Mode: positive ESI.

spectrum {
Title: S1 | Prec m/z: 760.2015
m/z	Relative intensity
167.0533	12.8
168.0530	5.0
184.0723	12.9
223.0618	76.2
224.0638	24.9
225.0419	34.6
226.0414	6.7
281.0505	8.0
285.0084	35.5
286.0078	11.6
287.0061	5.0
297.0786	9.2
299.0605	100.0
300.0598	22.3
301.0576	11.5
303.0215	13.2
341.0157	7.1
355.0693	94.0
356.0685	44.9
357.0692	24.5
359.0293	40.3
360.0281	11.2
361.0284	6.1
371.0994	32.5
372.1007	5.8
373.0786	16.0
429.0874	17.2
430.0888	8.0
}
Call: Likely siloxane background ion. Estimated probability 0.95. tR 582 s.

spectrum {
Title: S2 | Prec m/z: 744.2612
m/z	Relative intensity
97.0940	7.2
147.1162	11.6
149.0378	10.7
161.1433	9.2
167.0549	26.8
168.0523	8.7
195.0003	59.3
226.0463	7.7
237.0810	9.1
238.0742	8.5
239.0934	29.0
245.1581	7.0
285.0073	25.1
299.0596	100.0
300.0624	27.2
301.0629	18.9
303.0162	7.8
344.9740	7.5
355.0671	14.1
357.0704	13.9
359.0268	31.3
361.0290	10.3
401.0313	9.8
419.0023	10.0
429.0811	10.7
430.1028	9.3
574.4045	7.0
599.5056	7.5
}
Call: Likely siloxane background ion. This scan alone may not settle the call. Estimated probability 0.93. tR 561 s.

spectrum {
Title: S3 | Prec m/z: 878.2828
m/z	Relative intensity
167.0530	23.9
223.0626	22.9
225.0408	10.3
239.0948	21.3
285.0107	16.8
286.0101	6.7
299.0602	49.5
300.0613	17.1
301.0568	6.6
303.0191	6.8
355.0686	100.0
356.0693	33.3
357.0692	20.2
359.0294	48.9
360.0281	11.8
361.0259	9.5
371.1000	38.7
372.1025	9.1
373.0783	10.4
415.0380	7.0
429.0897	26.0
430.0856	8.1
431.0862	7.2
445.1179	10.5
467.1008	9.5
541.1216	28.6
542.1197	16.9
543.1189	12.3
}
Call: Likely siloxane background ion. Estimated probability 0.95. tR 567 s.

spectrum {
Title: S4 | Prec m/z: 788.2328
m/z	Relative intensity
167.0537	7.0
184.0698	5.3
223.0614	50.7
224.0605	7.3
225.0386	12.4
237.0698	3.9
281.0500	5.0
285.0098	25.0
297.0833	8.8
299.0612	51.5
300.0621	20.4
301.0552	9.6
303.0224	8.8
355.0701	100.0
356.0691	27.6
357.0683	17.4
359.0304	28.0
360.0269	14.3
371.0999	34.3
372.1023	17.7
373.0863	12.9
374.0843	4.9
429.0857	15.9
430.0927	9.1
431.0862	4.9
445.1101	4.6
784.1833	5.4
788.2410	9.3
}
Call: Likely siloxane background ion. Estimated probability 0.95. tR 584 s.

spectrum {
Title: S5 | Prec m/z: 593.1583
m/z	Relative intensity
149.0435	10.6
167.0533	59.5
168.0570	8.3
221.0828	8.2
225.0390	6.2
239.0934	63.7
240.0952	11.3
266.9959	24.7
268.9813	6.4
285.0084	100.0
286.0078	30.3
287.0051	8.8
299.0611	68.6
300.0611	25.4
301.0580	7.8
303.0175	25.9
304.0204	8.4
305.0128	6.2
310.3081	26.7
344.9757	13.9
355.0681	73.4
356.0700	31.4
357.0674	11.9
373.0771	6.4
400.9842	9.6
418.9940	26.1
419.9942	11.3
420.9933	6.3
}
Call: Likely siloxane background ion. Estimated probability 0.95. tR 605 s.

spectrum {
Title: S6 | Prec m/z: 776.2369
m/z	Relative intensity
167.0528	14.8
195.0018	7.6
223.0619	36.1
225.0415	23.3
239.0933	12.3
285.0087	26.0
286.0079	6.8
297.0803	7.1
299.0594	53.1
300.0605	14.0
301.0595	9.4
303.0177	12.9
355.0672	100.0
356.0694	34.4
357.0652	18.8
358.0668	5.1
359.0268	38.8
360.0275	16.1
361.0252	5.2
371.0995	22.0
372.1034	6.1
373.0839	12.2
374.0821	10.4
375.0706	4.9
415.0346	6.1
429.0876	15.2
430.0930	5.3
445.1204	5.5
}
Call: Likely siloxane background ion. Estimated probability 0.95. tR 565 s.

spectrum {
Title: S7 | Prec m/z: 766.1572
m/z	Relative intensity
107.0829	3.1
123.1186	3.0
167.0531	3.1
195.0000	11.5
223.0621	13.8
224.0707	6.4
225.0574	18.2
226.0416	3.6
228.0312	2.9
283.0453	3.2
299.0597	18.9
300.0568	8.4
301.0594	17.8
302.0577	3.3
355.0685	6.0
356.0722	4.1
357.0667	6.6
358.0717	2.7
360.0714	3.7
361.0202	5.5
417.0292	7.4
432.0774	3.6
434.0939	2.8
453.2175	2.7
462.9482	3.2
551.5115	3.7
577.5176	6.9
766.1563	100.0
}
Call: No annotation. tR 590 s.

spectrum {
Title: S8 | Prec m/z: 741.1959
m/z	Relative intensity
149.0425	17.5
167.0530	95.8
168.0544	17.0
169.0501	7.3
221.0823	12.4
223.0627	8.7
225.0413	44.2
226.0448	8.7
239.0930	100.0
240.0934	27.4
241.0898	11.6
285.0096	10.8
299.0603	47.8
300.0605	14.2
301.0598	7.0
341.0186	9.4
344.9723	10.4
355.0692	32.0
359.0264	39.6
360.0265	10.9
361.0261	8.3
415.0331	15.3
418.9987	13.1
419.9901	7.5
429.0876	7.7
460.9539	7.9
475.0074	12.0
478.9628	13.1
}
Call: Likely siloxane background ion. Estimated probability 0.95. tR 585 s.

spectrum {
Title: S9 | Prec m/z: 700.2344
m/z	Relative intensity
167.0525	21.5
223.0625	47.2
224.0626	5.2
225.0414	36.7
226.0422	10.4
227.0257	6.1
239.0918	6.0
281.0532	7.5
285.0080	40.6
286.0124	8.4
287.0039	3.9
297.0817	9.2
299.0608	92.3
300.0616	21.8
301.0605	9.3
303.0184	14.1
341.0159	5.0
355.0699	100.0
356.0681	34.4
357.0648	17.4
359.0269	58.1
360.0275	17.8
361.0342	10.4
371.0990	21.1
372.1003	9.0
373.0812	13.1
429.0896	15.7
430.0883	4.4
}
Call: Likely siloxane background ion. Estimated probability 0.95. tR 588 s.

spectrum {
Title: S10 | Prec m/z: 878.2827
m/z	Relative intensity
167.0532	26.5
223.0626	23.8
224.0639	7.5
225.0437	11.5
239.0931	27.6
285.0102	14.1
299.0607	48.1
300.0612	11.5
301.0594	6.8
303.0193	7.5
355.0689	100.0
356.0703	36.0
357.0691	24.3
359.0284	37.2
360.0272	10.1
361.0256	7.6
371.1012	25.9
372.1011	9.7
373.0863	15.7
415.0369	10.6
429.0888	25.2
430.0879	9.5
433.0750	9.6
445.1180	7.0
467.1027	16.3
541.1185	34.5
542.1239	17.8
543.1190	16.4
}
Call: Likely siloxane background ion. Estimated probability 0.95. tR 568 s.

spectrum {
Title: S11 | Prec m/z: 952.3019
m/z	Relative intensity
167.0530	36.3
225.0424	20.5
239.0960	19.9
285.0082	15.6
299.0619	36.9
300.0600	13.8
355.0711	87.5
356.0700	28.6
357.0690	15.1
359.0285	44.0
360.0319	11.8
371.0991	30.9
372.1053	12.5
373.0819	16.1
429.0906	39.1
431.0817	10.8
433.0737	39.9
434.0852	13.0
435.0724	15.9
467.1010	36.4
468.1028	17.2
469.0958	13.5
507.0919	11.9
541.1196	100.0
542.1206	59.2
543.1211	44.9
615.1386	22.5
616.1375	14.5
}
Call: Likely siloxane background ion. This scan alone may not settle the call. Estimated probability 0.93. tR 595 s.

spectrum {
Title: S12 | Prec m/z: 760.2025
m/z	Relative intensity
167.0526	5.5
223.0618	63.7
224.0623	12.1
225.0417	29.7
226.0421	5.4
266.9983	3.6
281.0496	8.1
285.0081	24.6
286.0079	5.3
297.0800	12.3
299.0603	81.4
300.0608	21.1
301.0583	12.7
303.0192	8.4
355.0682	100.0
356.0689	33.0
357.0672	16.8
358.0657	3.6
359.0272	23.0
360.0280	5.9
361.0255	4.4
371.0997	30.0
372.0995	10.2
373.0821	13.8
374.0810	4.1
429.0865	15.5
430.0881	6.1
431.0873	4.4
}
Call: Likely siloxane background ion. Estimated probability 0.95. tR 584 s.

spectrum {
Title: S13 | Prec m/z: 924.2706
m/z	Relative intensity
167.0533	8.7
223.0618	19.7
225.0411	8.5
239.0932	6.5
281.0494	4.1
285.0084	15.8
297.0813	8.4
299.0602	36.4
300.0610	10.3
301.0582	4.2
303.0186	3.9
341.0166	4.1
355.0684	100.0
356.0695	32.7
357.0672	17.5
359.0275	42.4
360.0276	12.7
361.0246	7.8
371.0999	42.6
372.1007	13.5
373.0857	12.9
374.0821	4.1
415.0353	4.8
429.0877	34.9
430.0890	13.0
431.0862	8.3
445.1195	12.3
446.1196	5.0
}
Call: Likely siloxane background ion. Estimated probability 0.95. tR 594 s.

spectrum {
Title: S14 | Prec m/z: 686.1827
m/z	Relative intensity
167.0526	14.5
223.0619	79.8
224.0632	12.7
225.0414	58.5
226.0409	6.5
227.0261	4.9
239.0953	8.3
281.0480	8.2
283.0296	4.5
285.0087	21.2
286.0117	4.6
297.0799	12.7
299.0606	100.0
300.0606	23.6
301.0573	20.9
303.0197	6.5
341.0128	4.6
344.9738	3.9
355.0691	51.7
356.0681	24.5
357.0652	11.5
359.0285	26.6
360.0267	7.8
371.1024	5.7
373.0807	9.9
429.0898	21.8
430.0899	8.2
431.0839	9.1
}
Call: Likely siloxane background ion. Estimated probability 0.95. tR 565 s.

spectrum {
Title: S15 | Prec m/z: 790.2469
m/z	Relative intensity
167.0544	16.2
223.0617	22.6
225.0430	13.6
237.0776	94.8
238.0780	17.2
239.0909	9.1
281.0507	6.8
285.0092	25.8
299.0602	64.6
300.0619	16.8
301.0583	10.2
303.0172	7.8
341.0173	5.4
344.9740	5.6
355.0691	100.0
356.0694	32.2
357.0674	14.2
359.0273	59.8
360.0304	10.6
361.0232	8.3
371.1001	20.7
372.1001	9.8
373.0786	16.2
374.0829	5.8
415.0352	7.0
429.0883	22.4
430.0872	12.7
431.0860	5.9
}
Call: Likely siloxane background ion. Estimated probability 0.95. tR 589 s.

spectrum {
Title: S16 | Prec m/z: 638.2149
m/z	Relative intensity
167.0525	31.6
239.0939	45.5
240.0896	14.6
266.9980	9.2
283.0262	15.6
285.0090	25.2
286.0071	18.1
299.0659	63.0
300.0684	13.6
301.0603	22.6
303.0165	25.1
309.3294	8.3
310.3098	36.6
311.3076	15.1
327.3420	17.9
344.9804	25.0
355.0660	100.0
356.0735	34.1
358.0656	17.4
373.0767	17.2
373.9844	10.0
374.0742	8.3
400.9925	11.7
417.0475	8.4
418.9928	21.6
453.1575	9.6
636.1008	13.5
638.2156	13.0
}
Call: Likely siloxane background ion. This scan alone may not settle the call. Estimated probability 0.93. tR 605 s.

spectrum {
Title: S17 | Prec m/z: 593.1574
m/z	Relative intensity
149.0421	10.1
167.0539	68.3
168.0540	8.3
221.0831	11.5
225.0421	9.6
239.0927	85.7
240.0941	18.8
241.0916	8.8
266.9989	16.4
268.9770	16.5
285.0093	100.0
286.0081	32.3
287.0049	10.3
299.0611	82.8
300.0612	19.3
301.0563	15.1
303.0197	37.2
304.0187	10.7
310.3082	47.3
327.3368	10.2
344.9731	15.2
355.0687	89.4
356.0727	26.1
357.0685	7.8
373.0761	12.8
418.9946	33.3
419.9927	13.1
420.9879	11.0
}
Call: Likely siloxane background ion. Estimated probability 0.95. tR 607 s.

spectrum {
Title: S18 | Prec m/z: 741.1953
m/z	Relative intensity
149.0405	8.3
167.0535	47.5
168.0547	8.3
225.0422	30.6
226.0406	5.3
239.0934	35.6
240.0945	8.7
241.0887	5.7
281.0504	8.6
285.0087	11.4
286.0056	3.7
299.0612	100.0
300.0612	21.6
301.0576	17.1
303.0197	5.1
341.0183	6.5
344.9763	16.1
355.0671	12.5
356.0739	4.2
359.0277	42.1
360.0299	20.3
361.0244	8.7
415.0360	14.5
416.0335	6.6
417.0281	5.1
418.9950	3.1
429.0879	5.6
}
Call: Likely siloxane background ion. Estimated probability 0.95. tR 588 s.

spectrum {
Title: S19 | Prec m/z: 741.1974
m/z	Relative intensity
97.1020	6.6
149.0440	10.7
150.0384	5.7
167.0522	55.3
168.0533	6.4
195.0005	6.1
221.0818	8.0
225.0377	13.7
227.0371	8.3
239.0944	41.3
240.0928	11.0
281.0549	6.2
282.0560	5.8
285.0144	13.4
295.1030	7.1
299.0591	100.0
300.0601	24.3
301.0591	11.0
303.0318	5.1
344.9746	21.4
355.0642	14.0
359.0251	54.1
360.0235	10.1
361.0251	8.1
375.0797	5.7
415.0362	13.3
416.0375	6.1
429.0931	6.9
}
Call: Likely siloxane background ion. Estimated probability 0.95. tR 599 s.

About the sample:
Instrument: maXis
Study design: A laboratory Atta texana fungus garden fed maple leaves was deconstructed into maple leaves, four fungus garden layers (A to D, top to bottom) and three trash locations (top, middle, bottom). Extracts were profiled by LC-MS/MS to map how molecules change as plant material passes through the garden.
Sample: run type: blank; method: C18 reversed phase LC, maXis Q-TOF, ESI positive
Study: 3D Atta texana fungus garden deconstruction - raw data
Keywords: Atta texana, Fungus-growing Atta texana
